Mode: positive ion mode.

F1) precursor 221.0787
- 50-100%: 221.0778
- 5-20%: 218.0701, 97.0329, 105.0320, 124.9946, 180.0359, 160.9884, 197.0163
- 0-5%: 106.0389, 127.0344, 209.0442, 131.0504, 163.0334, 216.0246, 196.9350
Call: Best ion formula, uncertain: C10H14NaO4+. A better scan would help confirm this. Elutes at 2.0 min.

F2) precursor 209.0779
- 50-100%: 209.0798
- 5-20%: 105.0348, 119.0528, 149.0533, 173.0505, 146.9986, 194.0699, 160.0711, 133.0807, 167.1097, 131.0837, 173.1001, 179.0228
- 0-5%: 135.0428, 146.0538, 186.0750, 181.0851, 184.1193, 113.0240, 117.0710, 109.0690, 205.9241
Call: Ion formula C9H14NaO4+; adduct and structure open. A better scan would help confirm this. Elutes at 2.0 min.

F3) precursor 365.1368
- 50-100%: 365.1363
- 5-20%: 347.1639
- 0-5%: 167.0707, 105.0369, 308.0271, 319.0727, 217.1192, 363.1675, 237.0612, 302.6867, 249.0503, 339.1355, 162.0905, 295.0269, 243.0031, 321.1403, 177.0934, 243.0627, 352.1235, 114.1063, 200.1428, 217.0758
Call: Best ion formula, uncertain: C20H22NaO5+. Another ion of the same compound would help confirm this. Elutes at 2.0 min.

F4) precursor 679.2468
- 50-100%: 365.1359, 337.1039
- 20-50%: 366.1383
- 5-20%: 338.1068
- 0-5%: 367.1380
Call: Best ion formula, uncertain: C35H35N8O5S+. A better scan would help confirm this. Elutes at 2.0 min.
Ranked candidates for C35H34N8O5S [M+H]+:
[C-]#[N+]C(=Cc1cc2c(s1)-c1ccc(N(C)CCOC(=O)NCc3ccc(COc4nc(N)nc5nc[nH]c45)cc3)cc1C2(C)C)C(=O)OC, p=17%
COC(=O)C(C#N)=Cc1cc2c(s1)-c1ccc(N(C)CCOC(=O)NCc3ccc(COc4nc(N)nc5nc[nH]c45)cc3)cc1C2(C)C, p=8%
not listed, p=75%

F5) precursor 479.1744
- 50-100%: 185.0805 [C9H13O4+], 209.0800 [C11H13O4+], 281.1022 [C14H17O6+], 227.0903
- 20-50%: 167.0723, 299.1142, 311.1122 [C15H19O7+], 133.0500 [C5H9O4+], 194.0567 [C10H10O4+•], 197.0781, 210.0857, 317.1231 [C14H21O8+]
- 5-20%: 263.0891, 228.0979, 182.0574 [C9H10O4+•], 97.0276 [C5H5O2+], 329.1221 [C15H21O8+], 221.0804 [C12H13O4+], 251.0851, 220.0777, 283.1062, 170.0531
Call: [M+H]+ of C20H30O13; probably Kelampayoside A, COc1cc(OC2OC(COC3OCC(O)(CO)C3O)C(O)C(O)C2O)cc(OC)c1OC or a near isomer. Likely class: Organooxygen compounds. Elutes at 2.0 min.
Ranked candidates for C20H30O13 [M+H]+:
Kelampayoside A, COc1cc(OC2OC(COC3OCC(O)(CO)C3O)C(O)C(O)C2O)cc(OC)c1OC, p=23%
COc1cc(OC2OC(COC3OCC(O)C(O)C3O)C(O)C(O)C2O)cc(OC)c1OC, p=3%
not listed, p=74%

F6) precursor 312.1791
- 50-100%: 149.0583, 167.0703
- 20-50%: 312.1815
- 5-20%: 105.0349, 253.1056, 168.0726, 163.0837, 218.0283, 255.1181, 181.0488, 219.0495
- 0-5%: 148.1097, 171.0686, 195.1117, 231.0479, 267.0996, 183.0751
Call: Best ion formula, uncertain: C16H26NO5+. A better scan would help confirm this. Elutes at 2.1 min.

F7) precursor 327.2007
- 50-100%: 133.0855 [C6H13O3+], 327.2021 [C14H31O8+ (precursor)], 89.0604 [C4H9O2+]
- 20-50%: 177.1117 [C8H17O4+]
- 5-20%: 178.1122, 163.0456, 271.1588, 171.0812 [C12H11O+], 325.1615, 176.9646, 121.0199, 167.0686, 285.0684, 215.1466, 248.0794, 267.0553, 284.9979, 271.0360, 189.8366, 114.0500, 119.0412, 177.0917 [C11H13O2+]
Call: Tentatively heptaethylene glycol, OCCOCCOCCOCCOCCOCCOCCO (C14H30O8, [M+H]+). Likely class: Organooxygen compounds. Elutes at 2.1 min.
Ranked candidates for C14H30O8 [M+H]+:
heptaethylene glycol, OCCOCCOCCOCCOCCOCCOCCO, p=58%
not listed, p=42%

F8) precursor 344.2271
- 50-100%: 163.0748 [C10H11O2+], 327.2014 [C14H31O8+ loss of NH3]
- 20-50%: 89.0591 [C4H9O2+]
- 5-20%: 133.0846, 105.0316, 164.0780, 177.1127 [C8H17O4+], 344.2258 [C14H34NO8+ (precursor)], 185.0821, 328.2023, 149.0594 [C9H9O2+], 237.0387
- 0-5%: 317.0813, 272.0553, 164.1097, 329.2028, 233.0665, 213.0152, 327.0881
Call: Tentatively heptaethylene glycol, OCCOCCOCCOCCOCCOCCOCCO (C14H30O8, [M+NH4]+). A better scan would help confirm this. Elutes at 2.1 min.
Ranked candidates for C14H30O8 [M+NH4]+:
heptaethylene glycol, OCCOCCOCCOCCOCCOCCOCCO, p=52%
not listed, p=48%

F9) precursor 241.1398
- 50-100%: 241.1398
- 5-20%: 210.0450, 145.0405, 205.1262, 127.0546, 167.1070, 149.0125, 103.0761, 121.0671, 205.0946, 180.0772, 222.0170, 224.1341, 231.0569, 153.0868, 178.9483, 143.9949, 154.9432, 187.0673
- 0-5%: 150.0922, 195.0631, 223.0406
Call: Best ion formula, uncertain: C11H22NaO4+. A better scan would help confirm this. Elutes at 2.2 min.

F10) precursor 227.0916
- 50-100%: 181.0502 [C9H9O4+ loss of C2H6O], 227.0917 [C11H15O5+ (precursor)]
- 20-50%: 155.0703 [C8H11O3+ loss of C3H4O2], 209.0810 [C11H13O4+ loss of H2O], 140.0441
- 5-20%: 105.0317, 171.0663, 149.0579, 141.0518, 153.0416, 199.0644, 181.9541, 157.0640, 195.1263, 176.9844, 121.0629, 157.0897, 203.0195, 209.0506
- 0-5%: 119.0810, 172.9879, 136.0704
Call: Ion C11H15O5+, likely [M+H]+ of C11H14O5; structure open. Elutes at 2.2 min.
Ranked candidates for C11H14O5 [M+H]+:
COc1cc(C(=O)CCO)cc(OC)c1O, p=31%
ethyl 3-hydroxy-4,5-dimethoxybenzoate, CCOC(=O)c1cc(O)c(OC)c(OC)c1, p=4%
not listed, p=65%

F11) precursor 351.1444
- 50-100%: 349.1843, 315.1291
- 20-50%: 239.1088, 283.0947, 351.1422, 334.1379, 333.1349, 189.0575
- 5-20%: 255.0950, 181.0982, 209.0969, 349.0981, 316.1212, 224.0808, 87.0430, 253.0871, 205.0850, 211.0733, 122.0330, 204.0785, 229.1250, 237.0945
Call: Best ion formula, uncertain: C18H23O7+. A better scan would help confirm this. Much of the strong signal is not assigned to this ion. Elutes at 2.2 min.

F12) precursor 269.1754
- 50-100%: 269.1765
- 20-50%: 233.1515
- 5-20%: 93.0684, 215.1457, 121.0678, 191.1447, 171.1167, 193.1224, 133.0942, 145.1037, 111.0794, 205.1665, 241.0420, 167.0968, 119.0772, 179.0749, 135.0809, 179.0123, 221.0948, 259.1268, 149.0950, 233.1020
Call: By mass alone: 135.0809 C9H11O+. Elutes at 2.2 min.

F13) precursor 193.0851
- 50-100%: 133.0649 [C9H9O+ loss of C2H4O2]
- 20-50%: 193.0851 [C11H13O3+ (precursor)], 175.0732
- 5-20%: 147.0807 [C10H11O+ loss of CH2O2], 146.0557, 107.0494 [C7H7O+ loss of C4H6O2], 134.0697
- 0-5%: 175.0415, 176.0844
Call: Ion C11H13O3+, likely [M+H]+ of C11H12O3; structure open. A better scan would help confirm this. Elutes at 2.2 min.

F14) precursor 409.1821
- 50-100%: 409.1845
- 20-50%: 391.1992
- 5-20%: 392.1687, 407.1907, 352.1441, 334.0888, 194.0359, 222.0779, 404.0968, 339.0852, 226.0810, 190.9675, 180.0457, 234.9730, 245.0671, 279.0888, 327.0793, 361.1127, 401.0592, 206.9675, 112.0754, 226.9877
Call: By mass alone: 112.0754 C6H10NO+. Elutes at 2.3 min.

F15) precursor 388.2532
- 50-100%: 371.2276 [C16H35O9+ loss of NH3]
- 20-50%: 133.0856 [C6H13O3+ (*CCOCCOCCO)], 89.0594 [C4H9O2+ (*CCOCCO)], 388.2492, 177.1102
- 5-20%: 207.1353, 372.2251, 134.0872, 208.1525
- 0-5%: 342.7222, 178.1157, 371.1601, 195.1212, 345.0987, 252.0758
Call: [M+NH4]+ of C16H34O9, probably Octaethylene glycol, OCCOCCOCCOCCOCCOCCOCCOCCO. A better scan would help confirm this. Elutes at 2.3 min.
Ranked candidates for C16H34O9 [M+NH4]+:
Octaethylene glycol, OCCOCCOCCOCCOCCOCCOCCOCCO, p=78%
not listed, p=22%

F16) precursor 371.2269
- 50-100%: 89.0594 [C4H9O2+], 371.2273, 133.0862 [C6H13O3+]
- 20-50%: 177.1134
- 5-20%: 221.1394, 195.1241, 311.1300, 327.1936, 369.2236, 165.0767 [C6H13O5+]
- 0-5%: 193.1653, 131.1279, 279.1125, 133.1082, 151.0930, 197.1376, 223.0457, 305.0946, 214.1147
Call: Best ion formula, uncertain: C16H35O9+. Elutes at 2.3 min.

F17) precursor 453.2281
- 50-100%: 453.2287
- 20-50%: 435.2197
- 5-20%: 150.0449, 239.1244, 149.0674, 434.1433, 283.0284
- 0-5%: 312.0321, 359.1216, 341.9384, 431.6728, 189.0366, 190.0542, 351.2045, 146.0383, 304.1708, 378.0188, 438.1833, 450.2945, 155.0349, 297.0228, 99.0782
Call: Best ion formula, uncertain: C28H29N4O2+. Elutes at 2.3 min.

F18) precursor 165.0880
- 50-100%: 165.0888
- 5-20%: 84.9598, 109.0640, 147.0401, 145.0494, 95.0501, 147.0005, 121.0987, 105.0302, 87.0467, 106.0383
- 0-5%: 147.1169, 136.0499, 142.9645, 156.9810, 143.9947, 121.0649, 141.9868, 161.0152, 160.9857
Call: Best ion formula, uncertain: C8H14NaO2+. A better scan would help confirm this. Elutes at 2.3 min.

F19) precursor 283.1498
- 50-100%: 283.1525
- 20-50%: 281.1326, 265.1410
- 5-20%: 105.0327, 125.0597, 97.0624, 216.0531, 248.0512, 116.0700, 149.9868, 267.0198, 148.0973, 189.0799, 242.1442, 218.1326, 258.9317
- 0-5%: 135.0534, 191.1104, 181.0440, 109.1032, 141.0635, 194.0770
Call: By mass alone: 148.0973 C6H14NO3+, 116.0700 C5H10NO2+. Elutes at 2.3 min.

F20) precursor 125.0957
- 50-100%: 125.0971 [C8H13O+ (precursor)], 107.0851 [C8H11+ loss of H2O]
- 5-20%: 84.9604, 83.0491 [C5H7O+ loss of C3H6], 120.9822, 108.0882, 105.0529, 102.9698
Call: Ion C8H13O+, likely [M+H]+ of C8H12O; structure open. A better scan would help confirm this. Elutes at 2.4 min.

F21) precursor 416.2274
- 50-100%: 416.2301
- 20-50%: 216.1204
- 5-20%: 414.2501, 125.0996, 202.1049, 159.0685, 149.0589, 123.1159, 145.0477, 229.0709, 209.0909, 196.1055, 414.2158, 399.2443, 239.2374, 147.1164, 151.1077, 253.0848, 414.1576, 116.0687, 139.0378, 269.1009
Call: Ion formula C20H34NO8+; adduct and structure open. A better scan would help confirm this. Elutes at 2.4 min.

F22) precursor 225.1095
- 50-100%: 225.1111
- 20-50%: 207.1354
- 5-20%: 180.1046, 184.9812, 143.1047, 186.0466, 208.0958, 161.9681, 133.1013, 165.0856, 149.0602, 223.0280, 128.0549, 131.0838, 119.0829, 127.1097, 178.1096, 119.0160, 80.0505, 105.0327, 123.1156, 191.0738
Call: Best ion formula, uncertain: C10H18NaO4+. A better scan would help confirm this. Elutes at 2.4 min.

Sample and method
Organism or sample type: Homo sapiens
Instrument: maXis
Material: feces
Title: Danone fermentation study
Accession: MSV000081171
